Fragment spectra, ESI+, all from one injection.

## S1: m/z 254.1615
70.066 | 2; 98.061 | 9 "C5H8NO+ loss of C6H12N4O"; 122.097 | 3; 125.071 | 22 "C6H9N2O+ loss of C5H11N3O"; 154.074 | 3;
167.119 | 30 "C9H15N2O+ loss of C2H5N3O"; 194.129 | 3; 195.113 | 100 "C10H15N2O2+ loss of CH5N3"; 196.117 | 9; 254.162 | 8 "C11H20N5O2+ precursor"
Call: [M+H]+ of C11H19N5O2; a weak lead is Verpacamide A, NC(N)=NCCCC1NC(=O)C2CCCN2C1=O or something close to it. Class: Carboxylic acids and derivatives. Eluted at 23 s.
Chance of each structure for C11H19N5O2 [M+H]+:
  0.68 Verpacamide A, NC(N)=NCCCC1NC(=O)C2CCCN2C1=O
  0.32 not listed

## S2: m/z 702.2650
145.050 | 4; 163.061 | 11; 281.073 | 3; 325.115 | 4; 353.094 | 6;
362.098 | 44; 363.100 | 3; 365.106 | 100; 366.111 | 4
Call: No formula scored well. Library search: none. Eluted at 27 s.

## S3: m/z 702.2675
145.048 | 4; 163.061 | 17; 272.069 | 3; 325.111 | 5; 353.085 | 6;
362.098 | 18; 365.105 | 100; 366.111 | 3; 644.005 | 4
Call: Low-mass fragments fit 163.061 C6H11O5+. Often a marker: 163.061 (hexose oxonium); isomers are possible. Candidate ion formulas, none certain: C40H41NNaO9+ (94% of fragment height). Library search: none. Eluted at 41 s.

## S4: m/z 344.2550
69.071 | 2; 86.097 | 100 "C5H12N+"; 87.101 | 7; 118.090 | 4; 199.182 | 34 "C11H23N2O+ loss of C6H11NO3";
200.187 | 3; 231.170 | 11 "C11H23N2O3+ loss of C6H11NO"
Call: [M+H]+ of C17H33N3O4; a weak lead is Leu-Ile-Val, CCC(C)C(NC(=O)C(N)CC(C)C)C(=O)NC(C(=O)O)C(C)C or something close to it. Eluted at 208 s.
Chance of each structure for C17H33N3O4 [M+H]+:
  0.18 Ile-Ile-Val, CCC(C)C(N)C(=O)NC(C(=O)NC(C(=O)O)C(C)C)C(C)CC
  0.07 Leu-Ile-Val, CCC(C)C(NC(=O)C(N)CC(C)C)C(=O)NC(C(=O)O)C(C)C
  0.07 Ile-Leu-Val, CCC(C)C(N)C(=O)NC(CC(C)C)C(=O)NC(C(=O)O)C(C)C
  0.05 Leu-Leu-Val, CC(C)CC(N)C(=O)NC(CC(C)C)C(=O)NC(C(=O)O)C(C)C
  0.63 not listed

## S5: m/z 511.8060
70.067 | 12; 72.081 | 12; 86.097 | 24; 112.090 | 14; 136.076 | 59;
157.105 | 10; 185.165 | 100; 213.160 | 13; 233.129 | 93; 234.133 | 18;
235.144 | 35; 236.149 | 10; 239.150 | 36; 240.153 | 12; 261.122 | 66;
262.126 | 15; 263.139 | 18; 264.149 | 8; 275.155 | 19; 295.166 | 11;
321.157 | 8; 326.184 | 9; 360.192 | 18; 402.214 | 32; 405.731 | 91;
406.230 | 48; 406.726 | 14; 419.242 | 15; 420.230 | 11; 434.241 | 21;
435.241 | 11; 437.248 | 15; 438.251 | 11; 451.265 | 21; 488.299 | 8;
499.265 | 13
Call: Low-mass fragments fit 136.076 C8H10NO+, 72.081 C4H10N+. Often a marker: 136.076 (tyrosine immonium); isomers are possible. No formula scored well. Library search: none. Eluted at 254 s.

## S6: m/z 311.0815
92.050 | 6 "C6H6N+ from *c1ccc(N)cc1"; 108.045 | 35 "C6H6NO+"; 127.051 | 3; 141.053 | 4; 154.062 | 10 "C6H8N3O2+ from *Nc1cc(OC)nc(OC)n1";
155.069 | 7; 156.011 | 36 "C6H6NO2S+ from *S(=O)(=O)c1ccc(N)cc1"; 156.077 | 100 "C6H10N3O2+ from *Nc1cc(OC)nc(OC)n1"; 157.014 | 2; 157.049 | 3;
157.080 | 6; 173.059 | 8; 218.024 | 9 "C6H8N3O4S+ from *S(=O)(=O)Nc1cc(OC)nc(OC)n1"; 230.080 | 5; 245.104 | 11 "C12H13N4O2+ loss of H2O2S";
311.082 | 21 "C12H15N4O4S+ precursor"
Call: [M+H]+ of C12H14N4O4S, probably Sulfadimethoxine, COc1cc(NS(=O)(=O)c2ccc(N)cc2)nc(OC)n1. Class: Benzene and substituted derivatives. Eluted at 258 s.
Chance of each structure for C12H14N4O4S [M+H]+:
  0.79 Sulfadimethoxine, COc1cc(NS(=O)(=O)c2ccc(N)cc2)nc(OC)n1
  0.09 sulphamoprine, COc1cc(OC)nc(NS(=O)(=O)c2ccc(N)cc2)n1
  0.05 Sulfadoxine, COc1ncnc(NS(=O)(=O)c2ccc(N)cc2)c1OC
  0.07 not listed

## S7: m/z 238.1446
109.063 | 8; 121.088 | 4; 136.112 | 24 "C9H14N+ loss of C4H6O3"; 137.091 | 6; 148.077 | 21 "C9H10NO+ loss of C4H10O2";
178.123 | 100 "C11H16NO+ loss of C2H4O2"; 179.127 | 4; 238.145 | 8 "C13H20NO3+ precursor"
Call: C13H20NO3+; most likely C13H19NO3 as [M+H]+. No structure assigned. Eluted at 324 s.

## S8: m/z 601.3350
98.987 | 5; 155.011 | 15 "C3H8O5P+"; 267.270 | 5; 335.076 | 6; 341.306 | 100 "C21H41O3+";
342.310 | 24
Call: Probably LPI 18:0, C27H53O12P, as [M+H]+. Eluted at 440 s.

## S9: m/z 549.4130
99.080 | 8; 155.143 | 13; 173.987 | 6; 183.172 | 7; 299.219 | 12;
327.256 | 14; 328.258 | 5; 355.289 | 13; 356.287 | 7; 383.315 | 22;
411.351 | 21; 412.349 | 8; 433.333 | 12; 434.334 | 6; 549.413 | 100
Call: Tentative composition C31H58NaO6+. This scan alone may not settle the call. Eluted at 669 s.

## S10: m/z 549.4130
99.081 | 5 "C6H11O+"; 127.111 | 6 "C8H15O+"; 155.145 | 3; 271.196 | 2; 298.351 | 3;
299.221 | 12 "C15H32NaO4+"; 300.227 | 5; 321.211 | 5; 327.252 | 7 "C17H36NaO4+"; 328.255 | 3;
349.232 | 4; 355.281 | 5; 383.315 | 10 "C21H44NaO4+ loss of C10H14O2"; 405.298 | 3 "C23H42NaO4+ loss of C8H16O2"; 406.302 | 3;
411.349 | 20 "C25H47O4+ loss of C6H11NaO2"; 412.353 | 7; 433.331 | 5 "C25H46NaO4+ loss of C6H12O2"; 434.339 | 4; 439.380 | 3 "C27H51O4+ loss of C4H7NaO2";
549.412 | 100 "C31H58NaO6+ precursor"
Call: Tentative composition C31H58NaO6+. Eluted at 670 s.

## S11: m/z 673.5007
265.182 | 6; 319.226 | 11 "C18H32NaO3+"; 549.414 | 45 "C31H58NaO6+ loss of C8H12O"; 550.413 | 12; 585.436 | 5;
586.443 | 5; 671.547 | 5; 673.503 | 100 "C39H70NaO7+ precursor"
Call: Tentative composition C39H70NaO7+. Eluted at 671 s.

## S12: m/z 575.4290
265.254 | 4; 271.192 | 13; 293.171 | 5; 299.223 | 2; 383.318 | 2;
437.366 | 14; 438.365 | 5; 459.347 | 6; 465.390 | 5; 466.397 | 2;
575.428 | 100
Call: The ion is C33H60NaO6+. Eluted at 674 s.

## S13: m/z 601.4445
297.207 | 4 "C17H29O4+"; 299.225 | 7; 321.202 | 11; 409.326 | 4; 491.410 | 8;
492.416 | 6; 513.389 | 9; 535.437 | 23; 536.442 | 8; 601.443 | 100 "C35H62NaO6+ precursor"
Call: Tentative composition C35H62NaO6+. Eluted at 680 s.

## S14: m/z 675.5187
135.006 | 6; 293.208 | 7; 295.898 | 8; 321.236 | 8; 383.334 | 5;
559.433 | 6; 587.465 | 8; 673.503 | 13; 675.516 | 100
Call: Tentative composition C39H72NaO7+. This scan alone may not settle the call. Eluted at 690 s.

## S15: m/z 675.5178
135.003 | 3; 184.075 | 6; 293.209 | 8 "C16H30NaO3+"; 295.896 | 5; 321.241 | 22 "C18H34NaO3+";
322.243 | 4; 355.286 | 12 "C21H39O4+"; 447.307 | 7; 559.424 | 3; 561.447 | 4;
565.485 | 3 "C35H65O5+ loss of C4H7NaO2"; 587.469 | 11 "C37H63O5+ loss of C2H9NaO2"; 588.480 | 5; 673.503 | 9; 675.518 | 100 "C39H72NaO7+ precursor"
Call: Tentative composition C39H72NaO7+. Eluted at 691 s.

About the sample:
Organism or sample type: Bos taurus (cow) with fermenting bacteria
Mass spectrometer: maXis
Preparation in this study: Ethanol-water extraction (FoodOmics protocol); C18 reverse-phase UHPLC, Bruker maXis Impact HD, ESI positive, MS and MS/MS; sulfadimethoxine internal standard.
Study design: Metabolite profiling of commercial and homemade yogurts, milk with yogurt culture, and organic milk from a food metabolomics class project. Samples differ by product type and brand, with a few runs of solvent blanks and standards.
Sample: material: organic milk; method: C18 reverse phase, positive ESI, maXis Impact; extract: ethanol-water (9:1); brand: Horizon
Dataset: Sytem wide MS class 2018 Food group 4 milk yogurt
Tags: yogurt, milk, food, GFOP
